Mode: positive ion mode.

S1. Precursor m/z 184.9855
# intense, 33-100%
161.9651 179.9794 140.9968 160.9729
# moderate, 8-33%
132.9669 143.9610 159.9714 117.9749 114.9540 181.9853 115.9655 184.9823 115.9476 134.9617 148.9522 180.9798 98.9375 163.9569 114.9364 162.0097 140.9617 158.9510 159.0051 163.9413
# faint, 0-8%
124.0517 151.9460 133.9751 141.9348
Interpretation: Reads as inorganic or metal-containing ion. This scan alone may not settle the call. Elutes at 10.0 min.

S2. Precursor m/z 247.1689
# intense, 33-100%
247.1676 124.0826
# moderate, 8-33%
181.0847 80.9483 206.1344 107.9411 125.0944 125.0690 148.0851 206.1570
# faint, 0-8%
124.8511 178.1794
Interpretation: Ion formula probably C16H23O2+. This scan alone may not settle the call. Some main peaks are unassigned, so the spectrum may be mixed. Elutes at 9.9 min.

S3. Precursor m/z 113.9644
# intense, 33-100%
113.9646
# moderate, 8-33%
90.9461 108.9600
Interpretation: Likely iron adduct ion: FeC2H4NO+. This scan alone may not settle the call. Elutes at 10.0 min.

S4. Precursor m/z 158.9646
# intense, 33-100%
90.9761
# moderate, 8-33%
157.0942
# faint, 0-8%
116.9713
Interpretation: Likely salt cluster ion: C2H2O4Na3+. This scan alone may not settle the call. Elutes at 9.9 min.

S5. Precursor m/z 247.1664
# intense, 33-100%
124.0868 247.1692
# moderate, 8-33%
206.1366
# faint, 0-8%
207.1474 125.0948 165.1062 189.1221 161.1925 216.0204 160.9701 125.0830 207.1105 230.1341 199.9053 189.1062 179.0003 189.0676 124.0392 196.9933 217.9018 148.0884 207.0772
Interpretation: Ion formula C12H19N6+; adduct and structure open. This scan alone may not settle the call. Elutes at 10.0 min.
Peak assignments: 247.1692: C12H19N6+ (precursor) | 124.0868: C6H10N3+ loss of C6H9N3

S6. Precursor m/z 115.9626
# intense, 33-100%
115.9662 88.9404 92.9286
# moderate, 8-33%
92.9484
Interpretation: Reads as inorganic or metal-containing ion. This scan alone may not settle the call. Elutes at 10.0 min.

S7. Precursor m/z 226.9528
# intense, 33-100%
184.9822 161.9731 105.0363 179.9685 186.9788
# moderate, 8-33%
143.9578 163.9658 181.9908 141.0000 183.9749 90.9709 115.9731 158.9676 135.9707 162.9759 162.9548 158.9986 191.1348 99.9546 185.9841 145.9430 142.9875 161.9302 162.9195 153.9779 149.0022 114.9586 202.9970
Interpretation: Reads as inorganic or metal-containing ion. This scan alone may not settle the call. Elutes at 10.0 min.

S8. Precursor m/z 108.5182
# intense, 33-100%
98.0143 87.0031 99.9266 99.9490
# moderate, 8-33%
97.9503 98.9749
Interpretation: Reads as inorganic or metal-containing ion. This scan alone may not settle the call. Elutes at 10.0 min.

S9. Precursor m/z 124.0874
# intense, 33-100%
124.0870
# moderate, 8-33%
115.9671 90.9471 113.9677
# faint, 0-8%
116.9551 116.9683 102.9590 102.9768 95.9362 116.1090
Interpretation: Ion formula probably C6H10N3+. This scan alone may not settle the call. Elutes at 10.0 min.

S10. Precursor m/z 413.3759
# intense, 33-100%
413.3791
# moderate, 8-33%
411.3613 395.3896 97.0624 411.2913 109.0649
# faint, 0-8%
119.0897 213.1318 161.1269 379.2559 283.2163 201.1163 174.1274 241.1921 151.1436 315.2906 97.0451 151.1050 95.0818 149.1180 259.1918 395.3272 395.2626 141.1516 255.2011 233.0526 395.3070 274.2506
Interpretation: Ion formula probably C29H49O+. This scan alone may not settle the call. Elutes at 9.8 min.

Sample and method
Organism or sample type: Homo sapiens
MS platform: maXis
Treatment: decomposition of donor body outdoors
Method: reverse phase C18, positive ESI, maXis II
Extract: 80% methanol
Clinical group: deceased
Material: skin swab
Title: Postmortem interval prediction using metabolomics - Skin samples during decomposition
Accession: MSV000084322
